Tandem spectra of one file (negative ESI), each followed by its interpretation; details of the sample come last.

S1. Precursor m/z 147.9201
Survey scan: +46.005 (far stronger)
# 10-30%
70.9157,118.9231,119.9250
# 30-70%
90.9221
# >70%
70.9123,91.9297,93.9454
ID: Reads as inorganic or metal-containing ion. (p = 0.80). It comes off at 4.0 min. CE 21.5.

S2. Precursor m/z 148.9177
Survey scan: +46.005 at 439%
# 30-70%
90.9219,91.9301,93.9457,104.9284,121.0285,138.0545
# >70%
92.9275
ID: Reads as inorganic or metal-containing ion. (p = 0.80). It comes off at 4.0 min. CE 21.5.

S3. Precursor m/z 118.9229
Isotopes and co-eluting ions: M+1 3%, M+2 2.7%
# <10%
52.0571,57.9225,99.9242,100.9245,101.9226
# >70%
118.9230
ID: Reads as inorganic or metal-containing ion. (p = 0.80). It comes off at 4.0 min. CE 21.5.

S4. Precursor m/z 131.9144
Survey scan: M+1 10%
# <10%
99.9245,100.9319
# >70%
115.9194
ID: Reads as inorganic or metal-containing ion. A better scan would help confirm this. (p = 0.78). It comes off at 4.0 min. CE 21.5.

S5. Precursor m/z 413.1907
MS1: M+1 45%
# <10%
103.9316,128.9318,130.0526,145.0100,163.0335,198.1081,345.8541
# 10-30%
146.0472,413.1884 [precursor]
# >70%
194.0150 [C8H6N2O2S-•]
ID: Likely formula C23H30N2O3S ([M-H]-, ion C23H29N2O3S-). (p = 0.71). It comes off at 4.0 min. CE 21.5.
Structure candidates for C23H30N2O3S [M-H]-, most likely first: Cc1ccc2nc(S(=O)(=O)Cc3cc(C(C)(C)C)c(O)c(C(C)(C)C)c3)[nH]c2c1 (in silico): 15%; other: 85%

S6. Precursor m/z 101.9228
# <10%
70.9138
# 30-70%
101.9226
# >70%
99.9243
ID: Reads as inorganic or metal-containing ion. (p = 0.65) The spectrum may be mixed. It comes off at 4.0 min. CE 21.5.

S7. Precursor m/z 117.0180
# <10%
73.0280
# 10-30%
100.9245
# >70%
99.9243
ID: Reads as inorganic or metal-containing ion. (p = 0.80) The spectrum may be mixed. It comes off at 4.0 min. CE 21.5.

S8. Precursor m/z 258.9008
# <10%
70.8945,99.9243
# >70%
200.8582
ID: Reads as inorganic or metal-containing ion. A better scan would help confirm this. (p = 0.78). It comes off at 4.0 min. CE 21.5.

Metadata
Organism or sample type: Solanum lycopersicum
Instrument: Thermo Q Exactive Plus Orbitrap
Strain: Moneymaker
Treatment: control (no waterlogging)
Material: roots
Extract: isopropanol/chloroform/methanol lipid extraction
Method: C30 reversed phase, negative mode
Sample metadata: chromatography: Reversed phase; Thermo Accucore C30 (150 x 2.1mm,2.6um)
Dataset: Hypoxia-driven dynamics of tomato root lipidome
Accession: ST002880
